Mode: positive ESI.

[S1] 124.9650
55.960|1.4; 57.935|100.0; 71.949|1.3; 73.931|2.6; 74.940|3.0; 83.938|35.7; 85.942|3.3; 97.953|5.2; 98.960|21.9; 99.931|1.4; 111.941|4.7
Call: Likely inorganic or metal-containing ion. Retention 14.2 min.

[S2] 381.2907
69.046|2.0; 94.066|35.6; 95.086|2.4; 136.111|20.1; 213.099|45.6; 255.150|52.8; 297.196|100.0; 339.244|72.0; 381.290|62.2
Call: Tentatively 1,3-bis[2,6-di(propan-2-yl)phenyl]urea, CC(C)c1cccc(C(C)C)c1NC(=O)Nc1c(C(C)C)cccc1C(C)C or a related isomer (C25H36N2O, [M+H]+). Retention 13.2 min.
Chance of each structure for C25H36N2O [M+H]+: 1,3-bis[2,6-di(propan-2-yl)phenyl]urea, CC(C)c1cccc(C(C)C)c1NC(=O)Nc1c(C(C)C)cccc1C(C)C: 37% | not listed: 63%
Peak formulas, by exact mass: 94.066: C6H8N+ | 136.111: C9H14N+ | 255.150: C16H19N2O+ (loss of C9H18) | 297.196: C19H25N2O+ (loss of C6H12) | 339.244: C22H31N2O+ (loss of C3H6) | 381.290: C25H37N2O+ precursor

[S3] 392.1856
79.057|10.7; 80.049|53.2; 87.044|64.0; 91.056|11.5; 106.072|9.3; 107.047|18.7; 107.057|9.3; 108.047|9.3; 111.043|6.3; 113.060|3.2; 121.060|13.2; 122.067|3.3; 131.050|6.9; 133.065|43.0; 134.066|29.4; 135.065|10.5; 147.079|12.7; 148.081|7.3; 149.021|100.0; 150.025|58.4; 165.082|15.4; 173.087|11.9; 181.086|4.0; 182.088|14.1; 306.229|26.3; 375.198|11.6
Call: Low-mass fragments fit 87.044 C4H7O2+, 80.049 C5H6N+. Retention 13.1 min.

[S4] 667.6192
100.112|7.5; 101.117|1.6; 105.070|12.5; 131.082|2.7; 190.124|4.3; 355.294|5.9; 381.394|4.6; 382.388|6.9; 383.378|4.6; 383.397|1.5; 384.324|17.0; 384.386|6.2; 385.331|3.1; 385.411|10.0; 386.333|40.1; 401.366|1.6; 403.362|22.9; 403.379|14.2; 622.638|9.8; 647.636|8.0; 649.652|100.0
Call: Low-mass fragments fit 105.070 C8H9+, 100.112 C6H14N+. Retention 12.7 min.

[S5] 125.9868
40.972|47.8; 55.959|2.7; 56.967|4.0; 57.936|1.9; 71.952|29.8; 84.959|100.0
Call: Likely inorganic or metal-containing ion. Retention 14.1 min.

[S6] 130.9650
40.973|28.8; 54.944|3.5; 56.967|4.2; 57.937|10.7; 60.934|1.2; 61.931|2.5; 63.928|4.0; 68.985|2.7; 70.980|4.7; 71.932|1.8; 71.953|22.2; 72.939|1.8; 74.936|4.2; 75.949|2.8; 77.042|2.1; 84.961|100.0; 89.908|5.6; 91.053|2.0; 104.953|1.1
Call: Likely inorganic or metal-containing ion. Retention 14.2 min.

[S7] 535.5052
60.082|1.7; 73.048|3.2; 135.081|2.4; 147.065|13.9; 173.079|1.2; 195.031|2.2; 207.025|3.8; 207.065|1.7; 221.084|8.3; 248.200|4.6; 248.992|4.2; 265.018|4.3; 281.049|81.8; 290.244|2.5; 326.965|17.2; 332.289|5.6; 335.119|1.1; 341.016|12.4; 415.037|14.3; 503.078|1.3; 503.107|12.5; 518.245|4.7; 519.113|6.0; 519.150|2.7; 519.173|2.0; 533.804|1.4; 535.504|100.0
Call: Likely siloxane background ion. Retention 12.6 min.

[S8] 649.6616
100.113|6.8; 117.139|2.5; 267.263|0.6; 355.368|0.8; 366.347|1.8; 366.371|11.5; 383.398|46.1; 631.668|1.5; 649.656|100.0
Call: Tentatively N-[6-(octadecanoylamino)hexyl]octadecanamide, CCCCCCCCCCCCCCCCCC(=O)NCCCCCCNC(=O)CCCCCCCCCCCCCCCCC or a related isomer (C42H84N2O2, [M+H]+). Retention 12.4 min.
Chance of each structure for C42H84N2O2 [M+H]+: N-[6-(octadecanoylamino)hexyl]octadecanamide, CCCCCCCCCCCCCCCCCC(=O)NCCCCCCNC(=O)CCCCCCCCCCCCCCCCC: 63% | not listed: 37%
Peak formulas, by exact mass: 100.113: C6H14N+ | 117.139: C6H17N2+ | 366.371: C24H48NO+ | 383.398: C24H51N2O+ | 649.656: C42H85N2O2+ precursor

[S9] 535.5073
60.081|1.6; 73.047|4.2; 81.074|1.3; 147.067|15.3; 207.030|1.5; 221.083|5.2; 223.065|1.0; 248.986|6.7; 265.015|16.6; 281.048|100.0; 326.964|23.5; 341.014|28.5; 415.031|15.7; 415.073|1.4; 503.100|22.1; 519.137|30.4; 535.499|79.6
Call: Likely siloxane background ion. Retention 12.6 min.

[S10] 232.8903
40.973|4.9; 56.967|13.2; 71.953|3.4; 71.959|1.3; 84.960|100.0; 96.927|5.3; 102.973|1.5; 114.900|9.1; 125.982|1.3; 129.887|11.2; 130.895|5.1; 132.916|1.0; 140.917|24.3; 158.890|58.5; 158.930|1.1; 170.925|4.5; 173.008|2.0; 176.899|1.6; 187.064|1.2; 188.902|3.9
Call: Likely inorganic or metal-containing ion. Retention 14.1 min.

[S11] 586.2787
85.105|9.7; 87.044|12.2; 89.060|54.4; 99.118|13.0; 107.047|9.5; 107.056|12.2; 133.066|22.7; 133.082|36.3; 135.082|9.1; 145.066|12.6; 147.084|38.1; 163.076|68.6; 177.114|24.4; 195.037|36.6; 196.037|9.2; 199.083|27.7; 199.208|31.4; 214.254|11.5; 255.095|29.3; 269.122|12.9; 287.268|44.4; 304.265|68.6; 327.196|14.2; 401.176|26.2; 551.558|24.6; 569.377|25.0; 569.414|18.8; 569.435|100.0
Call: Low-mass fragments fit 89.060 C4H9O2+, 87.044 C4H7O2+. Commonly read as 89.060 (polyethylene glycol unit), though other structures fit. Retention 12.7 min.

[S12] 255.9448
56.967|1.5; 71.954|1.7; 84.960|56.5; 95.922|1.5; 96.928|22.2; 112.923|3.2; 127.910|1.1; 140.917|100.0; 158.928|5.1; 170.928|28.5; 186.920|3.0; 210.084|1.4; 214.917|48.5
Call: Likely inorganic or metal-containing ion. Retention 14.2 min.

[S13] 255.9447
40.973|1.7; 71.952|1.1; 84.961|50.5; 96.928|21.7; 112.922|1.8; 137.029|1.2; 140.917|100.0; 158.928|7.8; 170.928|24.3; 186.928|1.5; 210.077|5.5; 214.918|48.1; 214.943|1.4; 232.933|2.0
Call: Likely inorganic or metal-containing ion. Retention 14.1 min.

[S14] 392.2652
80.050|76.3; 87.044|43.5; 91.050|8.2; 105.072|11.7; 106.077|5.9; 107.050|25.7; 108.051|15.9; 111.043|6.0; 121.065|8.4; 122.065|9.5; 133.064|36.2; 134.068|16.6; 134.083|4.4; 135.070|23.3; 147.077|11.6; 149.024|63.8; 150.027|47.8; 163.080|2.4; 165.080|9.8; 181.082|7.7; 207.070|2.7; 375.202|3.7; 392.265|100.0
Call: Low-mass fragments fit 107.050 C7H7O+, 87.044 C4H7O2+, 80.050 C5H6N+. Retention 13.1 min.

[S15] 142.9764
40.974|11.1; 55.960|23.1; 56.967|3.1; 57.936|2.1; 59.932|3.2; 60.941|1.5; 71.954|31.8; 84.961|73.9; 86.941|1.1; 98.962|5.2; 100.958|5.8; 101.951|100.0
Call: Likely inorganic or metal-containing ion. Retention 14.1 min.

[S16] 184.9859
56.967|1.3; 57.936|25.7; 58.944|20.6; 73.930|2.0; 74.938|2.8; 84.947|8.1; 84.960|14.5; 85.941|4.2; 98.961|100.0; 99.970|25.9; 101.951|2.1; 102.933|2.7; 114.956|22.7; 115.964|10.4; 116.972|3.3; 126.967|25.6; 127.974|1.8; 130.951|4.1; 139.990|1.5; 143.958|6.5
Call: Likely inorganic or metal-containing ion. Retention 14.2 min.

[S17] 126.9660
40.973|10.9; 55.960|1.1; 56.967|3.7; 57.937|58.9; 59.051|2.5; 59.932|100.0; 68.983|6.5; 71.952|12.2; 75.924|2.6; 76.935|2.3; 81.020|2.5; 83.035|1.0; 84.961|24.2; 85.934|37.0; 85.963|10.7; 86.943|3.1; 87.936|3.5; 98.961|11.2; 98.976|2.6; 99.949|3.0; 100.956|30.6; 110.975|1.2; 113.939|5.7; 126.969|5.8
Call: Likely inorganic or metal-containing ion. Retention 14.1 min.

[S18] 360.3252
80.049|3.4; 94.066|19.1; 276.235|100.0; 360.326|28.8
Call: The ion is C24H42NO+. A better scan would help confirm this. Much of the strong signal is not assigned to this ion. Retention 12.6 min.

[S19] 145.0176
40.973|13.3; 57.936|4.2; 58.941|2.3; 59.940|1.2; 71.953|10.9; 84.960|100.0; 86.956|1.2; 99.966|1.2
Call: Likely inorganic or metal-containing ion. Retention 14.1 min.

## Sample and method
Source given for the study: unidentified soil organisms
Instrument: TripleTOF 5600
Method: positive mode, TripleTOF 5600
Material: soil
Title: Nitrogen deposition soil samples
